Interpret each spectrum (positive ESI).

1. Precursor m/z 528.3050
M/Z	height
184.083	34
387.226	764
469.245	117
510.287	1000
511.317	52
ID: Best ion formula, uncertain: C27H47NO7P+. A better scan would help confirm this. It comes off at 17.4 min.

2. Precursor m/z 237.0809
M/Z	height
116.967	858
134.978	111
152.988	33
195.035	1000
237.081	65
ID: Likely calcium adduct ion: CaC8H21O3S+. Estimated probability 0.93. It comes off at 17.4 min.

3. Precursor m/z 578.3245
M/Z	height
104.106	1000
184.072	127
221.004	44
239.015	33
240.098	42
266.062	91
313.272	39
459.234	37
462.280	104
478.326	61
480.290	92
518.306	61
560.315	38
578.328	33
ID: By mass alone: 104.106 C5H14NO+. Ranked ion formulas (unconfirmed): C29H49NNaO9+ (94% of fragment height). It comes off at 17.4 min.

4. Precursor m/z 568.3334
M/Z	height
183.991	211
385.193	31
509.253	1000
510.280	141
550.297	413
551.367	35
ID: Best ion formula, uncertain: C28H52NNaO7P+. A better scan would help confirm this. It comes off at 17.5 min.

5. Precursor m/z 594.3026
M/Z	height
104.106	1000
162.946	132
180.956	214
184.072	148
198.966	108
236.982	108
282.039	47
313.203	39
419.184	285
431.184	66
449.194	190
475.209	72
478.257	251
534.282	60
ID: By mass alone: 104.106 C5H14NO+. Ranked ion formulas (unconfirmed): C29H49NNaO8S+ (100% of fragment height). It comes off at 17.5 min.

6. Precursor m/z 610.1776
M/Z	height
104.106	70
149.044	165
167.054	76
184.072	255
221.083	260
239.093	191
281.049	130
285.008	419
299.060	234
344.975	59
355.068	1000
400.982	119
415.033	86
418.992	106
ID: By mass alone: 149.044 C5H9O5+, 104.106 C5H14NO+. It comes off at 17.6 min.

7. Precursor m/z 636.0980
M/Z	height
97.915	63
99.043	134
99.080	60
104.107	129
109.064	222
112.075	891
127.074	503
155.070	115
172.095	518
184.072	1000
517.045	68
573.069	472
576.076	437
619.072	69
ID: By mass alone: 155.070 C8H11O3+, 127.074 C7H11O2+, 112.075 C6H10NO+, 109.064 C7H9O+, 104.107 C5H14NO+, 99.080 C6H11O+, 99.043 C5H7O2+. Ranked ion formulas (unconfirmed): C22H31NNaO15S2+ (87% of fragment height). It comes off at 17.8 min.

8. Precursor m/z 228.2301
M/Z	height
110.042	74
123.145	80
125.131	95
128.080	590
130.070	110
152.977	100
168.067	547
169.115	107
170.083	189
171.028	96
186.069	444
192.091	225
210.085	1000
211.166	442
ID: Best ion formula, uncertain: C14H30NO+. Much of the strong signal is not assigned to this ion. It comes off at 17.8 min.

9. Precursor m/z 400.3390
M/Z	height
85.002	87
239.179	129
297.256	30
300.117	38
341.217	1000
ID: Best ion formula, uncertain: C23H46NO4+. Much of the strong signal is not assigned to this ion. It comes off at 17.9 min.

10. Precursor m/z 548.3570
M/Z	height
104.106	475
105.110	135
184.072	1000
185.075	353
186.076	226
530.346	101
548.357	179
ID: Mass differences fit H2O to 530.346. A weak lead: LPC 20:3, C28H52NO7P, [M+H]+. The selected precursor is its M+2 isotope peak. Estimated probability 0.63. It comes off at 17.9 min.

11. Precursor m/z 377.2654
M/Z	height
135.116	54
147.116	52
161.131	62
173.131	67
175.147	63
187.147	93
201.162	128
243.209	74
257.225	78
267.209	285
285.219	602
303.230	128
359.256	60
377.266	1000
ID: Mass differences fit H2O to 359.256. Probably MG 20:5, C23H36O4, as [M+H]+. Estimated probability 0.79. It comes off at 18.0 min.

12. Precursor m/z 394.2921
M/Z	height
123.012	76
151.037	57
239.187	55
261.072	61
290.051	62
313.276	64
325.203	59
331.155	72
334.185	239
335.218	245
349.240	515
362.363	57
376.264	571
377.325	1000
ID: Best ion formula, uncertain: C23H40NO4+. A better scan would help confirm this. Much of the strong signal is not assigned to this ion. It comes off at 18.1 min.

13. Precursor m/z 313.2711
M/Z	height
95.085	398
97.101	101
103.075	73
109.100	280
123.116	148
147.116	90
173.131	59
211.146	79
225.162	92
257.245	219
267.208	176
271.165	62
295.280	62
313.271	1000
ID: A weak lead: MG 16:0, C19H38O4, [M+H-H2O]+. Estimated probability 0.69. It comes off at 18.2 min.

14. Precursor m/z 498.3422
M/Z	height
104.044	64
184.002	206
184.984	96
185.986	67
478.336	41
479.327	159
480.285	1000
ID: Best ion formula, uncertain: C24H51NO7P+. The selected precursor is its M+2 isotope peak. It comes off at 18.2 min.

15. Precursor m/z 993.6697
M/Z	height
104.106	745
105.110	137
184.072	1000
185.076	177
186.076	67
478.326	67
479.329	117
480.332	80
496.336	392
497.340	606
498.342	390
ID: Composition C48H101N2O14P2+; not identified further. The selected precursor is its M+2 isotope peak. Estimated probability 0.91. It comes off at 18.3 min.

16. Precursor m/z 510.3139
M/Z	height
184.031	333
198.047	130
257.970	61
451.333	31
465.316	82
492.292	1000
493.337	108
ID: Composition C24H49NO8P+; not identified further. A better scan would help confirm this. Much of the strong signal is not assigned to this ion. It comes off at 18.3 min.

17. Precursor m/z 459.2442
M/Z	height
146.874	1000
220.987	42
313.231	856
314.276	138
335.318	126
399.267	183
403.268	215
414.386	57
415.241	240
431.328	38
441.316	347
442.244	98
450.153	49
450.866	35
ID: Best ion formula, uncertain: C21H41NaO7P+. A better scan would help confirm this. It comes off at 18.3 min.

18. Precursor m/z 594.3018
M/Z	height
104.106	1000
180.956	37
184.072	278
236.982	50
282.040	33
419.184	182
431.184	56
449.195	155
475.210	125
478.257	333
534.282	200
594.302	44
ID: Mass differences fit C2H4O2 to 534.282. By mass alone: 104.106 C5H14NO+. Ranked ion formulas (unconfirmed): C29H49NNaO8S+ (100% of fragment height). Top candidate: [M+Na]+ of C29H49NO8S. It comes off at 18.5 min.

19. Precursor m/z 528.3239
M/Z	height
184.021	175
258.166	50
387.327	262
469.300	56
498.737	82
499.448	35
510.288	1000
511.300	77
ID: Best ion formula, uncertain: C24H51NO9P+. A better scan would help confirm this. Much of the strong signal is not assigned to this ion. It comes off at 18.6 min.

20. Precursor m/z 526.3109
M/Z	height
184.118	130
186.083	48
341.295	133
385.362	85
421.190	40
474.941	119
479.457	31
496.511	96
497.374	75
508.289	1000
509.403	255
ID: Composition C24H49NO9P+; not identified further. A better scan would help confirm this. Much of the strong signal is not assigned to this ion. It comes off at 18.7 min.

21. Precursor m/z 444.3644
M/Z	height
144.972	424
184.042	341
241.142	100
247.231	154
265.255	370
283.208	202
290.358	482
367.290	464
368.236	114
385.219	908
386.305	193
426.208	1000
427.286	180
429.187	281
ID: Best ion formula, uncertain: C25H50NO5+. A better scan would help confirm this. Much of the strong signal is not assigned to this ion. It comes off at 18.8 min.

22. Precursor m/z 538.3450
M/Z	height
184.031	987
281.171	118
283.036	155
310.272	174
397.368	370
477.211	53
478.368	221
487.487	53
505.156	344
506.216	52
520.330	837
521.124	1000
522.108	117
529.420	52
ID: Best ion formula, uncertain: C26H53NO8P+. It comes off at 18.9 min.

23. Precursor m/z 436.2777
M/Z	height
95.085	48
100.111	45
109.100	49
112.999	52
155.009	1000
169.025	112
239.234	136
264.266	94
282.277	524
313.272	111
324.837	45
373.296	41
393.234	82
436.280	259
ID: A weak lead: LPE O-16:2, C21H42NO6P, [M+H]+. Estimated probability 0.66. It comes off at 18.9 min.

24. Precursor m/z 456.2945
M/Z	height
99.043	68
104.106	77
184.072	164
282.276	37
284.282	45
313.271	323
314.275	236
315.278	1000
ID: Mass differences fit C2H8NO4P to 315.278. By mass alone: 104.106 C5H14NO+, 99.043 C5H7O2+. It comes off at 18.9 min.

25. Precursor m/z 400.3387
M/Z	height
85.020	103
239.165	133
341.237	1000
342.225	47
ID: Composition C23H46NO4+; not identified further. A better scan would help confirm this. Much of the strong signal is not assigned to this ion. It comes off at 18.9 min.

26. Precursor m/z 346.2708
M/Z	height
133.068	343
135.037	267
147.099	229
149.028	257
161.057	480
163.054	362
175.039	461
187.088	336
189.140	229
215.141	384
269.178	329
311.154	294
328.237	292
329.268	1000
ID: Best ion formula, uncertain: C22H36NO2+. Much of the strong signal is not assigned to this ion. It comes off at 18.9 min.

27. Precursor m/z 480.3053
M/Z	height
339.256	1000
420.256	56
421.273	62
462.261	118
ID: Best ion formula, uncertain: C23H47NO7P+. A better scan would help confirm this. It comes off at 18.9 min.

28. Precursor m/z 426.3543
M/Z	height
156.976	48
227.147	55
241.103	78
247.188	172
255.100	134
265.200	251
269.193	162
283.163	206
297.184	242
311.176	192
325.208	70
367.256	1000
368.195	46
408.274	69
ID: Best ion formula, uncertain: C25H48NO4+. A better scan would help confirm this. Much of the strong signal is not assigned to this ion. It comes off at 19.0 min.

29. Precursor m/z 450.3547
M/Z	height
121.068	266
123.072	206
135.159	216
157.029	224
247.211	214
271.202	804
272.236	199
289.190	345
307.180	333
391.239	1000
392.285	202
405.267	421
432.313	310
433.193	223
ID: Best ion formula, uncertain: C27H48NO4+. It comes off at 19.0 min.

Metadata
Source: Mus musculus
Strain: C57BL/6J
Method: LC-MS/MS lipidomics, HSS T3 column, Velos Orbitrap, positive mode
Material: lung
Data set: Lipidomics reveals dramatic lipid compositional changes in the maturing postnatal lung
